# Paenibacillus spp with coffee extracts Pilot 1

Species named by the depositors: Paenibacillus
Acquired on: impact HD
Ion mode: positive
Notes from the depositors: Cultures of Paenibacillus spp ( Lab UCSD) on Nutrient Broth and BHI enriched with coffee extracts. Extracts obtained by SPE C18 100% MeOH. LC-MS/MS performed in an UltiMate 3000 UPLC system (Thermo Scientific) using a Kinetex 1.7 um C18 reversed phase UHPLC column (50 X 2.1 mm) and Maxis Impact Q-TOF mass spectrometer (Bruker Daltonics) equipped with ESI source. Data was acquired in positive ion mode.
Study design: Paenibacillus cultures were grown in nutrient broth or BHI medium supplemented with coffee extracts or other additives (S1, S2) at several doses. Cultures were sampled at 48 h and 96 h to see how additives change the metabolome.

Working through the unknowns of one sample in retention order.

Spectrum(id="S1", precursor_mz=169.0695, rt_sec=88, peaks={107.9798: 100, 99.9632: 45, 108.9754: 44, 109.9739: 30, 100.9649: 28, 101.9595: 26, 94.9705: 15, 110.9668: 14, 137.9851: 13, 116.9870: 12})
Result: Reads as inorganic or metal-containing ion. Estimated probability 0.80.

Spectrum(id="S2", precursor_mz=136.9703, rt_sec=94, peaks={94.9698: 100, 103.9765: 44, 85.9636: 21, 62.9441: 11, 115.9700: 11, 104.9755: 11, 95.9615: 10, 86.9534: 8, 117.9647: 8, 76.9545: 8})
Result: Reads as inorganic or metal-containing ion. Estimated probability 0.80.

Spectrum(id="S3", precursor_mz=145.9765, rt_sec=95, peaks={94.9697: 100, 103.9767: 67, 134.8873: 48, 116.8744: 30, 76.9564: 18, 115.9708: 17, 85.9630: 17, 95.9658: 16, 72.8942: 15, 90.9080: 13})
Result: Reads as inorganic or metal-containing ion. Estimated probability 0.80.

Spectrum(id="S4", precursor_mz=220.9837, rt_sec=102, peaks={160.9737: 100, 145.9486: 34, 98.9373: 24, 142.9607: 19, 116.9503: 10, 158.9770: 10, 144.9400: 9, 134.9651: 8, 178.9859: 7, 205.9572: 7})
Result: Reads as inorganic or metal-containing ion. Estimated probability 0.80.

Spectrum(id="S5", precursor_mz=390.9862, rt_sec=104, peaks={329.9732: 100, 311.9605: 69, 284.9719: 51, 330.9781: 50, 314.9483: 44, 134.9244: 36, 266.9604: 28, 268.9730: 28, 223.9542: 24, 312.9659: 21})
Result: Reads as inorganic or metal-containing ion. Estimated probability 0.80.

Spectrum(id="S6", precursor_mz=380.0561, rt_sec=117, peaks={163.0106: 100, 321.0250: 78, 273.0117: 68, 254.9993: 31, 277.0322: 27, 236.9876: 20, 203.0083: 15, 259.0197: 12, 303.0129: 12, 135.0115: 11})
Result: Reads as calcium adduct ion (CaC11H20N2O8S+). Estimated probability 0.60.

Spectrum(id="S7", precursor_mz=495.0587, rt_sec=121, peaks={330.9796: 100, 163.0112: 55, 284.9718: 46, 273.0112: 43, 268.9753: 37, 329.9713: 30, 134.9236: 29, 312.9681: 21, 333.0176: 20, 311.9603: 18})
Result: Reads as inorganic or metal-containing ion. Estimated probability 0.65.

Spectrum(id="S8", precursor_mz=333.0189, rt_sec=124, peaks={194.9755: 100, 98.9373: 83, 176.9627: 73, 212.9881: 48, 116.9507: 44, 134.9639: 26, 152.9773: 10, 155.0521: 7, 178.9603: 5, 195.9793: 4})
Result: Reads as inorganic or metal-containing ion. Estimated probability 0.80.
